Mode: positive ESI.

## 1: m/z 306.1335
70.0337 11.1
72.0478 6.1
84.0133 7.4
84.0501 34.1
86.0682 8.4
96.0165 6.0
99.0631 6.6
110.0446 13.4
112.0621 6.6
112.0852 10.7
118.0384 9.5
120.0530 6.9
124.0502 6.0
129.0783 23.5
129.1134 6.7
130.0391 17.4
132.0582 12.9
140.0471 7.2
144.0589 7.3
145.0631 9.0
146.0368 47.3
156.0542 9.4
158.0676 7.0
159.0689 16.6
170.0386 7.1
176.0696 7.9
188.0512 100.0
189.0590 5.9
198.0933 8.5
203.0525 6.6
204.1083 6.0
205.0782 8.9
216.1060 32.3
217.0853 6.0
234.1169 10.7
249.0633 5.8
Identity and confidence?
By mass alone: 129.1134 C5H13N4+, 124.0502 C5H6N3O+. No formula scored well. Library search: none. It comes off at 1.9 min.

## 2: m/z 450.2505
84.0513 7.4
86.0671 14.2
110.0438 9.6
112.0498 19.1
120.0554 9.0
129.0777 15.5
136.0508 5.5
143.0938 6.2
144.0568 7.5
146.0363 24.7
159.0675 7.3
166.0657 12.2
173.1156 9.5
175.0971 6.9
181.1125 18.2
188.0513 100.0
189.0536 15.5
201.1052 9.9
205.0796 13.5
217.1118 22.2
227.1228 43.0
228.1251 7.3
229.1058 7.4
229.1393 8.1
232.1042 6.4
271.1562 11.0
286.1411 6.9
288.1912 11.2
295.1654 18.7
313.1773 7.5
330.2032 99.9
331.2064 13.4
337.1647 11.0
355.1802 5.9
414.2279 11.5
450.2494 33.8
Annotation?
Mass differences fit 2 H2O to 414.2279. By mass alone: 120.0554 C6H6N3+, 112.0498 C4H6N3O+. No formula scored well. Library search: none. It comes off at 0.9 min.

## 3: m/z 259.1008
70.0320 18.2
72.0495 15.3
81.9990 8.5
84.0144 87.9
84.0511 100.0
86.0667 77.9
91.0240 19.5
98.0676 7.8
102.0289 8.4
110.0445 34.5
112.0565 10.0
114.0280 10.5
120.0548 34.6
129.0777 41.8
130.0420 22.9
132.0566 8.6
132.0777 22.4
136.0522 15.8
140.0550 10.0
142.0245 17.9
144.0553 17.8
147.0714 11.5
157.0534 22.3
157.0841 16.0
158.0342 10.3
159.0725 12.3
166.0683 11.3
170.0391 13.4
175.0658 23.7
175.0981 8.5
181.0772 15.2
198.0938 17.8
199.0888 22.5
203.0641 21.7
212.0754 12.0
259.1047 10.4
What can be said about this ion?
By mass alone: 144.0553 C8H6N3+, 120.0548 C6H6N3+. No formula scored well. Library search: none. It comes off at 1.1 min.

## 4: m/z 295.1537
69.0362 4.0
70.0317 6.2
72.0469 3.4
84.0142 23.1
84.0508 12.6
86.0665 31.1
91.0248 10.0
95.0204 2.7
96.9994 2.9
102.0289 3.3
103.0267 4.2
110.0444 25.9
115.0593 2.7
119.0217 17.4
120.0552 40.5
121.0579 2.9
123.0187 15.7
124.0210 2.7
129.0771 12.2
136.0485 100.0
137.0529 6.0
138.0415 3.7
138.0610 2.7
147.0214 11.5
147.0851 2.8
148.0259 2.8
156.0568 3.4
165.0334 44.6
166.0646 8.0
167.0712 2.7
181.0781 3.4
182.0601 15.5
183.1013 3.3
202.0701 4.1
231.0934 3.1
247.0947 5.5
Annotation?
By mass alone: 120.0552 C6H6N3+. No formula scored well. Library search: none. It comes off at 1.1 min.

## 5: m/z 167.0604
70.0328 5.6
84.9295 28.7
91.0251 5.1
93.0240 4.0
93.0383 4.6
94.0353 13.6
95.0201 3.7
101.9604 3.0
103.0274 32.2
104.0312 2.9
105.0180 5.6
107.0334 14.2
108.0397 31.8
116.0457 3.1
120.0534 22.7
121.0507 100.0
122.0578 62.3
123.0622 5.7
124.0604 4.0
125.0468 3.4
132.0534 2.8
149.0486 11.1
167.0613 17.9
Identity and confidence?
Mass differences fit H2O to 149.0486. No formula scored well. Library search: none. It comes off at 1.5 min.

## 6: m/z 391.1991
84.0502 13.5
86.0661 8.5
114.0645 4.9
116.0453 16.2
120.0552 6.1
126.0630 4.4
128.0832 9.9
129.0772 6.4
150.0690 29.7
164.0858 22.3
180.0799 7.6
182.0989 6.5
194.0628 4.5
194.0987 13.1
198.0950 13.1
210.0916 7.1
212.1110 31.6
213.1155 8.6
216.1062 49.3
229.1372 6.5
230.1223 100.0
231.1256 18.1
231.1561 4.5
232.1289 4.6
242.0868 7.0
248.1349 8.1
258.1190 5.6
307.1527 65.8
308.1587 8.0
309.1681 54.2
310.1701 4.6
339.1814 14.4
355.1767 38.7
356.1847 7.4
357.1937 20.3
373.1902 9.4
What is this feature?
Mass differences fit 2 H2O to 355.1767. By mass alone: 120.0552 C6H6N3+. No formula scored well. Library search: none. It comes off at 1.3 min.

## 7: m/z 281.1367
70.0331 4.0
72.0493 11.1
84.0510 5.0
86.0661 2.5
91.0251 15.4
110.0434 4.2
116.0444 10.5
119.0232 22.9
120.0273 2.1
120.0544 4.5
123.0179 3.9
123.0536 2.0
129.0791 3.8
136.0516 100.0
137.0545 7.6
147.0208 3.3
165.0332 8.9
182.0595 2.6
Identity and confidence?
Ion formula probably C11H17N6O3+. (p = 0.65). It comes off at 0.7 min.

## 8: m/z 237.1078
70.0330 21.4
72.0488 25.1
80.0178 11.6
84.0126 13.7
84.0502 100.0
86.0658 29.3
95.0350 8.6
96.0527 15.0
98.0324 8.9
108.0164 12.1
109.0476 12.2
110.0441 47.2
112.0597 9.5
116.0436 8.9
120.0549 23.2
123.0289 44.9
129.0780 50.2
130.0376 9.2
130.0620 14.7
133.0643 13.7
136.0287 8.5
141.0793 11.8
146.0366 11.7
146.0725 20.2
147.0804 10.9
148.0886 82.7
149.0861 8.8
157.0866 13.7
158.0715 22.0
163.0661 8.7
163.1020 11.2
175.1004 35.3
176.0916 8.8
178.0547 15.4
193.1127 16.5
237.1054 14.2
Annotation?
By mass alone: 120.0549 C6H6N3+, 95.0350 C3H3N4+. No formula scored well. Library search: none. It comes off at 0.8 min.

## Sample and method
Instrument: impact HD
Run type: medium control
Extract: 50% methanol in water
Method: C18 reversed phase, positive ESI, Q-TOF (impact HD)
Medium: ISP2 agar
Dataset: Amycolatopsis sp AA4 - small dataset
Repository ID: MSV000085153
